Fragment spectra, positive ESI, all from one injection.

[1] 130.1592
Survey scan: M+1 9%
{"peaks": {"74.0964": [12, "C4H12N+ (loss of C4H8)"], "88.1122": [55, "C5H14N+ (loss of C3H6)"], "130.1591": [100, "C8H20N+ (precursor)"]}}
The ion is C8H20N+. Confidence 1.00. RT = 10.2 min CE 30.

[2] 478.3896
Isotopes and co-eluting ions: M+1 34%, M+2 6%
{"peaks": {"88.1122": [100, "C5H14N+"]}}
The ion is C29H52NO4+. A better scan would help confirm this. Confidence 0.97. RT = 10.4 min CE 30.

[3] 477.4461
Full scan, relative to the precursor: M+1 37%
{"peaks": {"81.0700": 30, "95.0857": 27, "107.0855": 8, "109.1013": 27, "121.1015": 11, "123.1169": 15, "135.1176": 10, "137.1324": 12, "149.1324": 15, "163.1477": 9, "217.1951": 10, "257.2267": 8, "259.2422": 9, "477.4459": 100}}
Candidate ion formulas, none certain: C35H57+ (score 0.89, explains 91%). If C35H57+: assigned ions: 259.2422 C19H31+, 257.2267 C19H29+, 217.1951 C16H25+, 163.1477 C12H19+, 149.1324 C11H17+, 137.1324 C10H17+, 135.1176 C10H15+, 123.1169 C9H15+, 121.1015 C9H13+, 109.1013 C8H13+, 107.0855 C8H11+, 95.0857 C7H11+, 81.0700 C6H9+. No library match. RT = 10.4 min CE 30.

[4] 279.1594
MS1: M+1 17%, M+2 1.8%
{"peaks": {"149.0235": [100, "C8H5O3+"], "205.0865": 2}}
Tentatively Dibutyl phthalate, CCCCOC(=O)c1ccccc1C(=O)OCCCC or a related isomer (C16H22O4, [M+H]+). Confidence 0.63. RT = 10.3 min CE 30.
Candidates for C16H22O4 [M+H]+, with the chance of each: Dibutyl phthalate, CCCCOC(=O)c1ccccc1C(=O)OCCCC: 0.48; Diisobutyl phthalate, CC(C)COC(=O)c1ccccc1C(=O)OCC(C)C: 0.07; Octyl hydrogen phthalate, CCCCCCCCOC(=O)c1ccccc1C(=O)O: 0.05; MEHP, CCCCC(CC)COC(=O)c1ccccc1C(=O)O: 0.04; something else: 0.36

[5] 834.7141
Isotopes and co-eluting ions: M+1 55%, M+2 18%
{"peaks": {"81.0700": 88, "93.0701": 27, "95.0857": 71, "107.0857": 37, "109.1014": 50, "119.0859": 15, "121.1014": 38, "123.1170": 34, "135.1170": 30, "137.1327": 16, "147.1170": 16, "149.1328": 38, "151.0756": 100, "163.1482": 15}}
Fragments with one fitting formula: 163.1482 C12H19+, 151.0756 C9H11O2+, 149.1328 C11H17+, 147.1170 C11H15+, 137.1327 C10H17+, 135.1170 C10H15+, 123.1170 C9H15+, 121.1014 C9H13+, 119.0859 C9H11+, 109.1014 C8H13+, 107.0857 C8H11+, 95.0857 C7H11+, 93.0701 C7H9+, 81.0700 C6H9+. No formula scored well. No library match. RT = 10.1 min CE 30.

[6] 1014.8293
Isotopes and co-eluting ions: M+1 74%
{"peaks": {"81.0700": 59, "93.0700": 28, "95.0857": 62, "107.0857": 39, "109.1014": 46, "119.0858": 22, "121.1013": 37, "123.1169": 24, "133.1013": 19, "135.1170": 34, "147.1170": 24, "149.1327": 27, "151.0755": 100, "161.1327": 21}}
Fragments with one fitting formula: 161.1327 C12H17+, 151.0755 C9H11O2+, 149.1327 C11H17+, 147.1170 C11H15+, 135.1170 C10H15+, 133.1013 C10H13+, 123.1169 C9H15+, 121.1013 C9H13+, 119.0858 C9H11+, 109.1014 C8H13+, 107.0857 C8H11+, 95.0857 C7H11+, 93.0700 C7H9+, 81.0700 C6H9+. No formula scored well. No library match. RT = 10.1 min CE 30.

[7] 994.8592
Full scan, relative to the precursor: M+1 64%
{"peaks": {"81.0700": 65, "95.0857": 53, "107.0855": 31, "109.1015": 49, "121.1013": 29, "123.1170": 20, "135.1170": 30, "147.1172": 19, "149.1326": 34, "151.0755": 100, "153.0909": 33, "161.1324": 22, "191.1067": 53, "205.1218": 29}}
Fragments with one fitting formula: 161.1324 C12H17+, 151.0755 C9H11O2+, 149.1326 C11H17+, 147.1172 C11H15+, 135.1170 C10H15+, 123.1170 C9H15+, 121.1013 C9H13+, 109.1015 C8H13+, 107.0855 C8H11+, 95.0857 C7H11+, 81.0700 C6H9+. No formula scored well. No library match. RT = 10.3 min CE 30.

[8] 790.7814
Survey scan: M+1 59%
{"peaks": {"81.0700": [100, "C6H9+"], "83.0859": [20, "C6H11+"], "93.0701": [27, "C7H9+"], "95.0857": [73, "C7H11+"], "97.1013": [18, "C7H13+"], "107.0859": [30, "C8H11+"], "109.1014": [42, "C8H13+"], "119.0857": [19, "C9H11+"], "121.1014": [49, "C9H13+"], "123.1170": [24, "C9H15+"], "135.1169": [29, "C10H15+"], "149.1326": [37, "C11H17+"], "163.1483": [20, "C12H19+"], "213.1662": 18}}
Tentative composition C55H100NO+. Confidence 0.58. RT = 10.2 min CE 30.

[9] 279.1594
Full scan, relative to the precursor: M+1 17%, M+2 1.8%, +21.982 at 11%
{"peaks": {"149.0235": [100, "C8H5O3+"], "205.0865": 2}}
Tentatively Dibutyl phthalate, CCCCOC(=O)c1ccccc1C(=O)OCCCC or a related isomer (C16H22O4, [M+H]+). Confidence 0.61. RT = 10.5 min CE 30.
Candidates for C16H22O4 [M+H]+, with the chance of each: Dibutyl phthalate, CCCCOC(=O)c1ccccc1C(=O)OCCCC: 0.47; Diisobutyl phthalate, CC(C)COC(=O)c1ccccc1C(=O)OCC(C)C: 0.06; Octyl hydrogen phthalate, CCCCCCCCOC(=O)c1ccccc1C(=O)O: 0.05; something else: 0.42

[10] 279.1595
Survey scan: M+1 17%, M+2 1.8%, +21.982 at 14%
{"peaks": {"149.0235": [100, "C8H5O3+"]}}
Tentatively Dibutyl phthalate, CCCCOC(=O)c1ccccc1C(=O)OCCCC or a related isomer (C16H22O4, [M+H]+). Confidence 0.61. RT = 10.2 min CE 30.
Candidates for C16H22O4 [M+H]+, with the chance of each: Dibutyl phthalate, CCCCOC(=O)c1ccccc1C(=O)OCCCC: 0.47; Diisobutyl phthalate, CC(C)COC(=O)c1ccccc1C(=O)OCC(C)C: 0.06; Octyl hydrogen phthalate, CCCCCCCCOC(=O)c1ccccc1C(=O)O: 0.05; something else: 0.42

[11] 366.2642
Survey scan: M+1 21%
{"peaks": {"88.1122": [100, "C5H14N+"]}}
Tentative composition C21H36NO4+. Confidence 0.83. RT = 10.3 min CE 30.

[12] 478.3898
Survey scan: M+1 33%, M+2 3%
{"peaks": {"88.1122": [100, "C5H14N+"], "219.1479": 2}}
The ion is C29H52NO4+. Confidence 0.92. RT = 10.2 min CE 30.

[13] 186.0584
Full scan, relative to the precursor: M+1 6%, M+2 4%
{"peaks": {"93.0574": [1, "C6H7N+•"], "106.0653": [6, "C7H8N+ (loss of CH4O2S)"], "168.0479": [2, "C8H10NOS+ (loss of H2O)"], "186.0583": [100, "C8H12NO2S+ (precursor)"]}}
Tentative composition C8H12NO2S+. The call may need more than this one scan. Confidence 0.81. RT = 10.6 min CE 30.

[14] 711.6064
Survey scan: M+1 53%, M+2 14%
{"peaks": {"79.0637": 3, "79.0695": 1, "81.0701": [2, "C6H9+"], "95.0857": [3, "C7H11+"], "107.0855": [2, "C8H11+"], "109.1013": [3, "C8H13+"], "121.1011": [2, "C9H13+"], "135.1171": [2, "C10H15+"], "147.1167": [1, "C11H15+"], "149.1326": [3, "C11H17+"], "177.8923": 1, "203.1796": [1, "C15H23+"], "303.2298": [17, "C18H32NaO2+"], "711.6058": [100, "C48H80NaO2+ (precursor)"]}}
C48H80NaO2+; most likely C48H80O2 as [M+Na]+. No structure assigned. Likely class: Steroids and steroid derivatives. This ion alone may not settle the call. Confidence 0.86. RT = 10.4 min CE 30.

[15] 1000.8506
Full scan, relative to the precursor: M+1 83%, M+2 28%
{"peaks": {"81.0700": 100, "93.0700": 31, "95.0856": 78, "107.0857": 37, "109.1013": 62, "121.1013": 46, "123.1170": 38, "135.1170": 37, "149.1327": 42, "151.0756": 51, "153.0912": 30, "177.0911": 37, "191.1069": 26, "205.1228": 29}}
Fragments with one fitting formula: 153.0912 C9H13O2+, 151.0756 C9H11O2+, 149.1327 C11H17+, 135.1170 C10H15+, 123.1170 C9H15+, 121.1013 C9H13+, 109.1013 C8H13+, 107.0857 C8H11+, 95.0856 C7H11+, 93.0700 C7H9+, 81.0700 C6H9+. No formula scored well. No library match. RT = 10.3 min CE 30.

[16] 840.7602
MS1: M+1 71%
{"peaks": {"81.0700": [100, "C6H9+"], "93.0701": [22, "C7H9+"], "95.0857": [61, "C7H11+"], "107.0857": [36, "C8H11+"], "109.1013": [45, "C8H13+"], "119.0856": [15, "C9H11+"], "121.1014": [32, "C9H13+"], "123.1170": [24, "C9H15+"], "133.1015": [14, "C10H13+"], "135.1171": [21, "C10H15+"], "137.1327": [15, "C10H17+"], "147.1171": [15, "C11H15+"], "149.1327": [21, "C11H17+"], "161.1325": [15, "C12H17+"]}}
C58H98NO2+; most likely C58H94O2 as [M+NH4]+. No structure assigned. Confidence 0.72. RT = 10.3 min CE 30.

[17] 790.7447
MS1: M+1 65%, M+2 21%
{"peaks": {"81.0700": [100, "C6H9+"], "93.0703": [19, "C7H9+"], "95.0856": [65, "C7H11+"], "107.0857": [37, "C8H11+"], "109.1014": [46, "C8H13+"], "121.1014": [30, "C9H13+"], "123.1170": [30, "C9H15+"], "135.1170": [23, "C10H15+"], "137.1330": [22, "C10H17+"], "149.1327": [28, "C11H17+"], "161.1325": [20, "C12H17+"], "163.1487": [14, "C12H19+"], "175.1482": [20, "C13H19+"], "177.1640": [15, "C13H21+"]}}
Tentative composition C54H96NO2+. Confidence 0.59. RT = 10.6 min CE 30.

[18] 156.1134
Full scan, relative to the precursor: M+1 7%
{"peaks": {"84.0809": [15, "C5H10N+ (loss of C2H4N2O)"], "111.0918": [100, "C6H11N2+ (loss of CH3NO)"], "112.0758": [6, "C6H10NO+ (loss of CH4N2)"], "156.1133": [17, "C7H14N3O+ (precursor)"]}}
C7H14N3O+; most likely C7H13N3O as [M+H]+. No structure assigned. Confidence 0.71. RT = 10.5 min CE 30.

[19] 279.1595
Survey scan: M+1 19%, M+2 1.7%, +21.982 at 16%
{"peaks": {"149.0235": [100, "C8H5O3+"]}}
Tentatively Dibutyl phthalate, CCCCOC(=O)c1ccccc1C(=O)OCCCC or a related isomer (C16H22O4, [M+H]+). Likely class: Benzene and substituted derivatives. Confidence 0.61. RT = 10.2 min CE 30.
Candidates for C16H22O4 [M+H]+, with the chance of each: Dibutyl phthalate, CCCCOC(=O)c1ccccc1C(=O)OCCCC: 0.47; Diisobutyl phthalate, CC(C)COC(=O)c1ccccc1C(=O)OCC(C)C: 0.08; Octyl hydrogen phthalate, CCCCCCCCOC(=O)c1ccccc1C(=O)O: 0.06; MEHP, CCCCC(CC)COC(=O)c1ccccc1C(=O)O: 0.04; something else: 0.35

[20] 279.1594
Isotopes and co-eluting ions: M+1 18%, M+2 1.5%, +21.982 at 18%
{"peaks": {"149.0235": [100, "C8H5O3+"], "205.0857": 2}}
Tentatively Dibutyl phthalate, CCCCOC(=O)c1ccccc1C(=O)OCCCC or a related isomer (C16H22O4, [M+H]+). Likely class: Benzene and substituted derivatives. A better scan would help confirm this. Confidence 0.58. RT = 10.4 min CE 30.
Candidates for C16H22O4 [M+H]+, with the chance of each: Dibutyl phthalate, CCCCOC(=O)c1ccccc1C(=O)OCCCC: 0.44; Diisobutyl phthalate, CC(C)COC(=O)c1ccccc1C(=O)OCC(C)C: 0.06; Octyl hydrogen phthalate, CCCCCCCCOC(=O)c1ccccc1C(=O)O: 0.05; something else: 0.45

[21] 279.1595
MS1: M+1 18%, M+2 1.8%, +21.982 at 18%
{"peaks": {"149.0235": [100, "C8H5O3+"], "205.0863": 2}}
Tentatively Dibutyl phthalate, CCCCOC(=O)c1ccccc1C(=O)OCCCC or a related isomer (C16H22O4, [M+H]+). Confidence 0.62. RT = 10.2 min CE 30.
Candidates for C16H22O4 [M+H]+, with the chance of each: Dibutyl phthalate, CCCCOC(=O)c1ccccc1C(=O)OCCCC: 0.48; Diisobutyl phthalate, CC(C)COC(=O)c1ccccc1C(=O)OCC(C)C: 0.07; Octyl hydrogen phthalate, CCCCCCCCOC(=O)c1ccccc1C(=O)O: 0.05; MEHP, CCCCC(CC)COC(=O)c1ccccc1C(=O)O: 0.04; something else: 0.36

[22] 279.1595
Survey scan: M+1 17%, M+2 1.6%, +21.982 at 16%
{"peaks": {"149.0235": [100, "C8H5O3+"]}}
Tentatively Dibutyl phthalate, CCCCOC(=O)c1ccccc1C(=O)OCCCC or a related isomer (C16H22O4, [M+H]+). Confidence 0.61. RT = 10.5 min CE 30.
Candidates for C16H22O4 [M+H]+, with the chance of each: Dibutyl phthalate, CCCCOC(=O)c1ccccc1C(=O)OCCCC: 0.47; Diisobutyl phthalate, CC(C)COC(=O)c1ccccc1C(=O)OCC(C)C: 0.06; Octyl hydrogen phthalate, CCCCCCCCOC(=O)c1ccccc1C(=O)O: 0.05; something else: 0.42

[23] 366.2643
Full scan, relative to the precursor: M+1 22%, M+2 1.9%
{"peaks": {"88.1122": [100, "C5H14N+"]}}
Tentative composition C21H36NO4+. Confidence 0.83. RT = 10.4 min CE 30.

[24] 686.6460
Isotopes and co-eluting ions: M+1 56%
{"peaks": {"71.0857": [5, "C5H11+"], "83.0855": [6, "C6H11+"], "97.1013": [7, "C7H13+"], "111.1171": [6, "C8H15+"], "135.0808": [5, "C9H11O+"], "149.0963": [100, "C10H13O+"], "151.1122": [5, "C10H15O+"], "153.0913": [10, "C9H13O2+"], "165.0913": [49, "C10H13O2+"], "167.1069": [23, "C10H15O2+"], "391.3220": [6, "C25H43O3+"], "403.3206": [20, "C26H43O3+"], "431.3892": [22, "C29H51O2+"], "669.6188": [30, "C45H81O3+ (loss of NH3)"]}}
Tentatively CCCCCCCCCCCCCCCC(=O)Oc1c(C)c(C)c2c(c1C)CCC(C)(CCCC(C)CCCC(C)CCCC(C)C)O2 or a related isomer (C45H80O3, [M+NH4]+). Confidence 0.68. RT = 10.2 min CE 30.
Candidates for C45H80O3 [M+NH4]+, with the chance of each: CCCCCCCCCCCCCCCC(=O)Oc1c(C)c(C)c2c(c1C)CCC(C)(CCCC(C)CCCC(C)CCCC(C)C)O2: 0.68; CCCCCCCCCCCCCCCCC1(C)CCc2c(C)c(OC(=O)CCCCCCCCCCCCCCC)c(C)c(C)c2O1: 0.10; something else: 0.22

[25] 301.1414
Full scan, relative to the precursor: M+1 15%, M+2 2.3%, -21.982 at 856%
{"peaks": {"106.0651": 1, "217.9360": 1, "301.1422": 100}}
The ion is C16H22NaO4+. A better scan would help confirm this. RT = 10.5 min CE 30.

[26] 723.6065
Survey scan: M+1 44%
{"peaks": {"81.0701": [2, "C6H9+"], "93.0701": [1, "C7H9+"], "95.0858": [3, "C7H11+"], "107.0856": [1, "C8H11+"], "109.1012": [2, "C8H13+"], "121.1010": [2, "C9H13+"], "123.1167": [1, "C9H15+"], "135.1171": [2, "C10H15+"], "147.1173": [1, "C11H15+"], "149.1329": [1, "C11H17+"], "163.1486": [1, "C12H19+"], "180.8924": 1, "301.2141": [23, "C18H30NaO2+"], "723.6061": [100, "C49H80NaO2+ (precursor)"]}}
C49H80NaO2+; most likely C49H80O2 as [M+Na]+. No structure assigned. Confidence 0.86. RT = 10.1 min CE 30.

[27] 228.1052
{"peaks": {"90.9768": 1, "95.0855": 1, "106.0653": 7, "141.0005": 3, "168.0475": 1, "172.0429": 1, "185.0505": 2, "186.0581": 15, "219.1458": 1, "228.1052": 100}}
Losses from the precursor: C3H6 to 186.0581. Candidate ion formulas, none certain: C11H18NO2S+ (score 0.76, explains 88%). If right, neutral C11H17NO2S, [M+H]+. If C11H18NO2S+: fragment formulas: 186.0581 C8H12NO2S+, 172.0429 C7H10NO2S+, 168.0475 C8H10NOS+, 141.0005 C6H5O2S+, 106.0653 C7H8N+, 95.0855 C7H11+. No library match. RT = 10.2 min CE 30.

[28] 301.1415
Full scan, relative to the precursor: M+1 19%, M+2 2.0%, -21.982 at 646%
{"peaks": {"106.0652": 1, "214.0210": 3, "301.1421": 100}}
The ion is C16H22NaO4+. A better scan would help confirm this. RT = 10.6 min CE 30.

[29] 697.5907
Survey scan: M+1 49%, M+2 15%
{"peaks": {"81.0699": 1, "95.0858": [1, "C7H11+"], "109.1015": [1, "C8H13+"], "121.1012": 1, "123.1169": 1, "135.1166": [1, "C10H15+"], "147.1167": [1, "C11H15+"], "149.1327": 1, "161.1326": [1, "C12H17+"], "175.1492": 1, "301.2140": [19, "C18H30NaO2+"], "397.3828": [1, "C29H49+"], "697.5900": [100, "C47H78NaO2+ (precursor)"]}}
C47H78NaO2+; most likely C47H78O2 as [M+Na]+. No structure assigned. Confidence 0.77. RT = 10.3 min CE 30.
Candidates for C47H78O2 [M+Na]+, with the chance of each: CCCCCC=CCC=CCC=CCCCCC(=O)OC1CCC2(C)C(=CCC3C2CCC2(C)C(C(C)CCC(CC)C(C)C)CCC32)C1: 0.30; something else: 0.70

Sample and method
Species: Arabidopsis thaliana
Acquired on: Thermo Q Exactive HF hybrid Orbitrap
Method: lipidomics, CSH C18, positive mode
Material: plant tissue
Data set: Arabidopsis Nit1 knockout metabolomics
